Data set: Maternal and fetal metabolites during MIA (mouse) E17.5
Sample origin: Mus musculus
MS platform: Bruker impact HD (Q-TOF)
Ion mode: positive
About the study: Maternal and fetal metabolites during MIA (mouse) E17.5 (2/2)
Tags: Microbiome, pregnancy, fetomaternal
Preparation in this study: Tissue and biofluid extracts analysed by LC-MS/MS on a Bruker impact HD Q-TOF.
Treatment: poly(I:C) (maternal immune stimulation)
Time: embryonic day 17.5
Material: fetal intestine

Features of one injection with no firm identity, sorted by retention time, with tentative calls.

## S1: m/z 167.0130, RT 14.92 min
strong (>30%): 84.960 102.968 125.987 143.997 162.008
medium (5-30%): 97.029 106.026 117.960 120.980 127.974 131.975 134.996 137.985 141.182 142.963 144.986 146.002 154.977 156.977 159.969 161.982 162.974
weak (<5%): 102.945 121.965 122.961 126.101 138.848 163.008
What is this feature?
Reads as calcium adduct ion (CaC5H7N2O2+). Confidence 0.86.

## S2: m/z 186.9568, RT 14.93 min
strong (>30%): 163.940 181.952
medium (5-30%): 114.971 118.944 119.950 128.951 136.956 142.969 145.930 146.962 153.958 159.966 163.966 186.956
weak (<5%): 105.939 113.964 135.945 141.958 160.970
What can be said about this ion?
Likely inorganic or metal-containing ion. Confidence 0.80.

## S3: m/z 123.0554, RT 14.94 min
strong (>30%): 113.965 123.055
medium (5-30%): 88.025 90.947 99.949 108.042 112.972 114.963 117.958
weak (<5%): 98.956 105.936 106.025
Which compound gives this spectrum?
Best ion formula, uncertain: C6H7N2O+.

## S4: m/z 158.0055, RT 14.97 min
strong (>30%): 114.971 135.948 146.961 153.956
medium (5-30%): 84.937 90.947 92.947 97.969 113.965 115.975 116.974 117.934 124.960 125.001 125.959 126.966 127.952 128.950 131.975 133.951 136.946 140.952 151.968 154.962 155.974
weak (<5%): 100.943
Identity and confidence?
Likely inorganic or metal-containing ion. Confidence 0.65.

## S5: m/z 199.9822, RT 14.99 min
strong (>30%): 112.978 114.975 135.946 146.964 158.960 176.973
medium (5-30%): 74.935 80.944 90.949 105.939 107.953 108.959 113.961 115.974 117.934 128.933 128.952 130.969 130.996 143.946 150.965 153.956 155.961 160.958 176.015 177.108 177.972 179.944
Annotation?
Likely inorganic or metal-containing ion. Confidence 0.80.

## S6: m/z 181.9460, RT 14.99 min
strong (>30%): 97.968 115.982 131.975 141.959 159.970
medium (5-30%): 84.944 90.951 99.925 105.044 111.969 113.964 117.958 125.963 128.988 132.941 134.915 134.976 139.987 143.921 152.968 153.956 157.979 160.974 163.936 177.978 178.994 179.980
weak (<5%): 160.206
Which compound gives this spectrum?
Likely inorganic or metal-containing ion. Confidence 0.80.

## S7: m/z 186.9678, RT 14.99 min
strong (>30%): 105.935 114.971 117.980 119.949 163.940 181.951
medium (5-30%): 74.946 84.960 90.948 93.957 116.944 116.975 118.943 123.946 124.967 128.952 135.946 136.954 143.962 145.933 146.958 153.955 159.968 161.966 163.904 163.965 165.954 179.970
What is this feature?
Likely inorganic or metal-containing ion. Confidence 0.65.
